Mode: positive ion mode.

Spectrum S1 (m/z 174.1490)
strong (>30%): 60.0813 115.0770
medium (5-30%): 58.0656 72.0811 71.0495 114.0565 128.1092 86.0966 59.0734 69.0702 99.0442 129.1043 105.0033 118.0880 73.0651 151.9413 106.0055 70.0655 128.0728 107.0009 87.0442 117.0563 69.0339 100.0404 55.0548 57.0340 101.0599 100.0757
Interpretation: Small ions: 87.0442 C4H7O2+, 86.0966 C5H12N+, 72.0811 C4H10N+, 70.0655 C4H8N+, 69.0702 C5H9+, 60.0813 C3H10N+, 58.0656 C3H8N+, 57.0340 C3H5O+, 55.0548 C4H7+. Possible markers: 86.0966 (leucine or isoleucine immonium). Retention time: 0.4 min.

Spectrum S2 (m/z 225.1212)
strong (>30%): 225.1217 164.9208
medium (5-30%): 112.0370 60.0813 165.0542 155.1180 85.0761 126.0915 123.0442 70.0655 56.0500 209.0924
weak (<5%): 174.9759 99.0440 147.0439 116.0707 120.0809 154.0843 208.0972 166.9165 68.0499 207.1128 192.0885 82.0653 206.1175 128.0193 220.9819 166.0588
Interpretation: Ion formula probably C9H18N2NaO3+. This ion alone may not settle the call. Retention time: 0.4 min.
Annotated peaks: m/z 225.1217 precursor; m/z 155.1180 C8H15N2O+ (loss of CH3NaO2); m/z 154.0843 C6H13NNaO2+ (loss of C3H5NO); m/z 126.0915 C7H12NO+ (loss of C2H6NNaO2); m/z 123.0442 C7H7O2+; m/z 120.0809 C8H10N+; m/z 116.0707 C5H10NO2+; m/z 112.0370 C3H7NNaO2+; m/z 99.0440 C5H7O2+; m/z 85.0761 C4H9N2+; m/z 82.0653 C5H8N+; m/z 70.0655 C4H8N+; m/z 68.0499 C4H6N+; m/z 60.0813 C3H10N+; m/z 56.0500 C3H6N+

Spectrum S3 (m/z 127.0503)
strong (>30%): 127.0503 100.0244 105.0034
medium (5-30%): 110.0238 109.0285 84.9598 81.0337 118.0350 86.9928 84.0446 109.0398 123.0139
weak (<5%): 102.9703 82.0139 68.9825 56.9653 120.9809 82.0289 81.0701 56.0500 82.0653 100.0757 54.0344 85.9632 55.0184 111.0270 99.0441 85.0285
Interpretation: [M+H]+ of C5H6N2O2, probably Thymine, Cc1cnc(O)nc1O. Retention time: 0.4 min.

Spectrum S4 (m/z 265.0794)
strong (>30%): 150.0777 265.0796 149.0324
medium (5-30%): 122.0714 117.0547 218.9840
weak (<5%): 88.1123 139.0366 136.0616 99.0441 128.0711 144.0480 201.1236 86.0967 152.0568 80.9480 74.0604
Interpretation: [M+Na]+ of C10H14N2O5, probably Thymidine, Cc1cn(C2CC(O)C(CO)O2)c(=O)[nH]c1=O. Retention time: 0.4 min.
Chance of each structure for C10H14N2O5 [M+Na]+: Thymidine, Cc1cn(C2CC(O)C(CO)O2)c(=O)[nH]c1=O 0.80; none of these 0.20
Annotated peaks: m/z 265.0796 precursor; m/z 149.0324 C5H6N2NaO2+; m/z 139.0366 C5H8NaO3+; m/z 136.0616 C4H10NO4+; m/z 117.0547 C5H9O3+ (piece *C1CC(O)C(CO)O1)

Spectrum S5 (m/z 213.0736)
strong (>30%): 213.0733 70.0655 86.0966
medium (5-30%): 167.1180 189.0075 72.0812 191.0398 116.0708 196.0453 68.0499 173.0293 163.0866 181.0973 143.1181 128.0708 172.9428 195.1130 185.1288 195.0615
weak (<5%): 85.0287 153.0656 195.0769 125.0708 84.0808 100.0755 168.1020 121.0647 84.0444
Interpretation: Small ions: 85.0287 C4H5O2+, 84.0444 C4H6NO+, 70.0655 C4H8N+, 68.0499 C4H6N+. Possible markers: 70.0655 (proline immonium). Retention time: 0.5 min.

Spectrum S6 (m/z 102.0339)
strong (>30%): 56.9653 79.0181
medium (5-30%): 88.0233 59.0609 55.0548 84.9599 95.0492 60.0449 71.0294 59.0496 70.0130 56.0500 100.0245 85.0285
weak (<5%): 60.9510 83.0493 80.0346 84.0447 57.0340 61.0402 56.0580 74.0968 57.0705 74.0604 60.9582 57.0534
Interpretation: No annotation. Retention time: 0.5 min.

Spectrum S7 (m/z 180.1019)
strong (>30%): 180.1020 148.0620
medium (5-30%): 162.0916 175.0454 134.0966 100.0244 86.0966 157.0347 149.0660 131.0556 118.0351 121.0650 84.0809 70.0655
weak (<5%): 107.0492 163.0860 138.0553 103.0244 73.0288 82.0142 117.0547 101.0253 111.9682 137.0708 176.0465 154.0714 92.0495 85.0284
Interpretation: C10H14NO2+; most likely C10H13NO2 as [M+H]+. No structure assigned. Retention time: 0.5 min.

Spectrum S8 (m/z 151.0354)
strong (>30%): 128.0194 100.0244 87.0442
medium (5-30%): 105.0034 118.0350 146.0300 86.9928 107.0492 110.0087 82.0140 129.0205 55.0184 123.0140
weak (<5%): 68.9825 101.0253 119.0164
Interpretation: Likely magnesium adduct ion: MgC5H7N2O2+. This scan alone may not settle the call. Retention time: 0.5 min.

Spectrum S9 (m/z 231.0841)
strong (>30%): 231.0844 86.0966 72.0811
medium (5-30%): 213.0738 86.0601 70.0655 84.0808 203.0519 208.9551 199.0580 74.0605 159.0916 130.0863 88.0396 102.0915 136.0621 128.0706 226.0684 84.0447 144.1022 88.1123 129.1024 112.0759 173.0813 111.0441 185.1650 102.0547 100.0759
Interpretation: Mass differences fit H2O to 213.0738, CH4O to 199.0580. Small ions: 159.0916 C10H11N2+, 102.0547 C4H8NO2+, 88.0396 C3H6NO2+, 86.0601 C4H8NO+, 84.0808 C5H10N+, 84.0447 C4H6NO+, 74.0605 C3H8NO+, 72.0811 C4H10N+, 70.0655 C4H8N+. Possible markers: 159.0916 (tryptophan immonium), 84.0808 (lysine or pipecolate immonium), 84.0447 (glutamate or glutamine fragment). Retention time: 0.5 min.

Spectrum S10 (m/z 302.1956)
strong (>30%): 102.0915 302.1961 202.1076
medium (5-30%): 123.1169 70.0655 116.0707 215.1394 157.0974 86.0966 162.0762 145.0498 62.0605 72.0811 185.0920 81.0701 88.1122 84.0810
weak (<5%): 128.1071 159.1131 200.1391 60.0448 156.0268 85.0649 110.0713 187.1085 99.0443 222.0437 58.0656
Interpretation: C15H28NO5+; most likely C15H27NO5 as [M+H]+. No structure assigned. This scan alone may not settle the call. Retention time: 0.5 min.
Chance of each structure for C15H27NO5 [M+H]+: CC1(C)CC(O)CC(C)(C)N1CCOC(=O)CCC(=O)O 0.30; CC1(C)CC(OC(=O)CCC(=O)O)CC(C)(C)N1CCO 0.24; none of these 0.46
Annotated peaks: m/z 302.1961 precursor; m/z 202.1076 C9H16NO4+; m/z 162.0762 C6H12NO4+; m/z 145.0498 C6H9O4+; m/z 128.1071 C7H14NO+; m/z 123.1169 C9H15+; m/z 116.0707 C5H10NO2+; m/z 102.0915 C5H12NO+; m/z 88.1122 C5H14N+; m/z 86.0966 C5H12N+; m/z 84.0810 C5H10N+; m/z 81.0701 C6H9+; m/z 72.0811 C4H10N+; m/z 70.0655 C4H8N+; m/z 62.0605 C2H8NO+

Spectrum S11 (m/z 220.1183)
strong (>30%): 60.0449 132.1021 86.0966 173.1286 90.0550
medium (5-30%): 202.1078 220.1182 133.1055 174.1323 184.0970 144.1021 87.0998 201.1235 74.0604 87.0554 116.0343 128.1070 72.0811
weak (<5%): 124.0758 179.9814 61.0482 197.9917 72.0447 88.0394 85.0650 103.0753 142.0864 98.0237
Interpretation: Tentatively pantothenic acid, CC(C)(CO)C(O)C(=O)NCCC(=O)O (C9H17NO5, [M+H]+). Retention time: 0.5 min.
Chance of each structure for C9H17NO5 [M+H]+: pantothenic acid, CC(C)(CO)C(O)C(=O)NCCC(=O)O 0.59; none of these 0.41
Annotated peaks: m/z 220.1182 precursor; m/z 202.1078 C9H16NO4+ (loss of H2O); m/z 184.0970 C9H14NO3+ (loss of 2 H2O); m/z 144.1021 C7H14NO2+ (loss of C2H4O3); m/z 132.1021 C6H14NO2+ (loss of C3H4O3); m/z 128.1070 C7H14NO+ (loss of C2H4O4); m/z 124.0758 C7H10NO+ (loss of C2H8O4); m/z 116.0343 C4H6NO3+; m/z 90.0550 C3H8NO2+; m/z 86.0966 C5H12N+; m/z 74.0604 C3H8NO+; m/z 72.0811 C4H10N+; m/z 60.0449 C2H6NO+

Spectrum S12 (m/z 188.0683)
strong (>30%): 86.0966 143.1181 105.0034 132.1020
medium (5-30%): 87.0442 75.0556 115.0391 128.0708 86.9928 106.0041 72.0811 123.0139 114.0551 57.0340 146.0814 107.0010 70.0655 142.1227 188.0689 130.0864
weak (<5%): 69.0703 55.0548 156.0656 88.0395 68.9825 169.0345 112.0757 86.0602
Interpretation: Small ions: 115.0391 C5H7O3+, 114.0551 C5H8NO2+, 87.0442 C4H7O2+, 75.0556 C2H7N2O+, 70.0655 C4H8N+, 57.0340 C3H5O+. Retention time: 0.5 min.

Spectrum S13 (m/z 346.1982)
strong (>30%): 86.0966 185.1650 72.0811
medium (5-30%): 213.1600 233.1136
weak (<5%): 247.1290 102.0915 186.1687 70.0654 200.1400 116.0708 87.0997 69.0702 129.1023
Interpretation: C15H28N3O6+; most likely C15H27N3O6 as [M+H]+. No structure assigned. Retention time: 0.5 min.
Chance of each structure for C15H27N3O6 [M+H]+: Val-Leu-Asp, CC(C)CC(NC(=O)C(N)C(C)C)C(=O)NC(CC(=O)O)C(=O)O 0.11; Val-Ile-Asp, CCC(C)C(NC(=O)C(N)C(C)C)C(=O)NC(CC(=O)O)C(=O)O 0.05; Leu-Val-Asp, CC(C)CC(N)C(=O)NC(C(=O)NC(CC(=O)O)C(=O)O)C(C)C 0.03; none of these 0.81
Annotated peaks: m/z 247.1290 C10H19N2O5+ (loss of C5H9NO); m/z 233.1136 C9H17N2O5+; m/z 213.1600 C11H21N2O2+; m/z 185.1650 C10H21N2O+; m/z 102.0915 C5H12NO+; m/z 86.0966 C5H12N+; m/z 72.0811 C4H10N+; m/z 70.0654 C4H8N+

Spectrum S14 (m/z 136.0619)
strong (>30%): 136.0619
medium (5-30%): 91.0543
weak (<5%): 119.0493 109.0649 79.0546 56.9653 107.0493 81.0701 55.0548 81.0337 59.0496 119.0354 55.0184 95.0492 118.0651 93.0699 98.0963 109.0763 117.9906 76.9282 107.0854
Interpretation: Ion formula probably C5H6N5+. Retention time: 0.6 min.

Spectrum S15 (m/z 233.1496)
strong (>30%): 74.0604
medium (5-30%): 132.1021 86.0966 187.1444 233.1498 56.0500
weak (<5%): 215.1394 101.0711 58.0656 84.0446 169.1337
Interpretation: C10H21N2O4+; most likely C10H20N2O4 as [M+H]+. No structure assigned. Retention time: 0.6 min.
Chance of each structure for C10H20N2O4 [M+H]+: Threonylleucine, CC(C)CC(NC(=O)C(N)C(C)O)C(=O)O 0.30; Thr-Ile, CCC(C)C(NC(=O)C(N)C(C)O)C(=O)O 0.10; none of these 0.60
Annotated peaks: m/z 233.1498 precursor; m/z 215.1394 C10H19N2O3+ (loss of H2O); m/z 187.1444 C9H19N2O2+ (loss of CH2O2); m/z 132.1021 C6H14NO2+; m/z 101.0711 C4H9N2O+; m/z 86.0966 C5H12N+; m/z 74.0604 C3H8NO+; m/z 56.0500 C3H6N+

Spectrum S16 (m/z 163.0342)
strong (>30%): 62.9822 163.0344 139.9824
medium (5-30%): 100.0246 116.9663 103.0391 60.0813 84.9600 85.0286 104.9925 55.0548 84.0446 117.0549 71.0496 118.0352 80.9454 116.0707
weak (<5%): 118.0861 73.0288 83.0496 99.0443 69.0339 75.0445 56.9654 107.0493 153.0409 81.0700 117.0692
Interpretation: Likely inorganic or metal-containing ion. This scan alone may not settle the call. Retention time: 0.6 min.

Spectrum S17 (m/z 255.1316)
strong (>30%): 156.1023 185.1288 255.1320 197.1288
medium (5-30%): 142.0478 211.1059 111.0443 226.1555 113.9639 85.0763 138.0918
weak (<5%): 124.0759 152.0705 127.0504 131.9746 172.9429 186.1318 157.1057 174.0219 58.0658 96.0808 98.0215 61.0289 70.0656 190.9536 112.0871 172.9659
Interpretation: Ion formula probably C10H20N2NaO4+. This scan alone may not settle the call. Retention time: 0.6 min.
Annotated peaks: m/z 255.1320 precursor; m/z 211.1059 C8H16N2NaO3+ (loss of C2H4O); m/z 197.1288 C10H17N2O2+ (loss of H3NaO2); m/z 185.1288 C9H17N2O2+ (loss of CH3NaO2); m/z 156.1023 C8H14NO2+ (loss of C2H6NNaO2); m/z 152.0705 C8H10NO2+; m/z 142.0478 C4H9NNaO3+; m/z 138.0918 C8H12NO+; m/z 127.0504 C5H7N2O2+; m/z 124.0759 C7H10NO+; m/z 111.0443 C6H7O2+; m/z 85.0763 C4H9N2+

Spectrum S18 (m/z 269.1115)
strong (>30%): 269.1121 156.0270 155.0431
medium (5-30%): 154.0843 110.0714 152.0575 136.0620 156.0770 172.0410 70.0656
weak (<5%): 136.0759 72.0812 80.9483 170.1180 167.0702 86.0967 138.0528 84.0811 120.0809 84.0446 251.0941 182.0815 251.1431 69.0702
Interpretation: Ion formula probably C10H18N2NaO5+. Retention time: 0.6 min.
Annotated peaks: m/z 269.1121 precursor; m/z 170.1180 C9H16NO2+ (loss of CH2NNaO3); m/z 156.0270 C4H7NNaO4+; m/z 155.0431 C4H8N2NaO3+; m/z 154.0843 C6H13NNaO2+; m/z 152.0575 C7H8N2O2+•; m/z 136.0759 C8H10NO+; m/z 72.0812 C4H10N+; m/z 70.0656 C4H8N+

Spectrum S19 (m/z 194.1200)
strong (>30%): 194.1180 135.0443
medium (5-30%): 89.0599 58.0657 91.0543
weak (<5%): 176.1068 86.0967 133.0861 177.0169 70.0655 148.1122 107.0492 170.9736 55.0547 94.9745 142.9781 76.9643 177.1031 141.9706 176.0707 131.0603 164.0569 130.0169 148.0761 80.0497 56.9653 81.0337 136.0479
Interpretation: C11H16NO2+; most likely C11H15NO2 as [M+H]+. No structure assigned. Retention time: 0.6 min.
Chance of each structure for C11H15NO2 [M+H]+: Butyl 4-aminobenzoate, CCCCOC(=O)c1ccc(N)cc1 0.20; pentyl pyridine-4-carboxylate, CCCCCOC(=O)c1ccncc1 0.04; none of these 0.76
Annotated peaks: m/z 194.1180 precursor; m/z 176.1068 C11H14NO+ (loss of H2O); m/z 148.1122 C10H14N+ (loss of CH2O2); m/z 135.0443 C8H7O2+ (loss of C3H9N); m/z 107.0492 C7H7O+ (loss of C4H9NO); m/z 91.0543 C7H7+; m/z 86.0967 C5H12N+; m/z 70.0655 C4H8N+; m/z 58.0657 C3H8N+; m/z 55.0547 C4H7+

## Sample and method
Source given for the study: environmental samples
MS platform: Q Exactive
Preparation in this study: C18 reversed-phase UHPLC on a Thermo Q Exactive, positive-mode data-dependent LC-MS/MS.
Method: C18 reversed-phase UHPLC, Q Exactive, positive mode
Project: EMP 500 Metabolomics
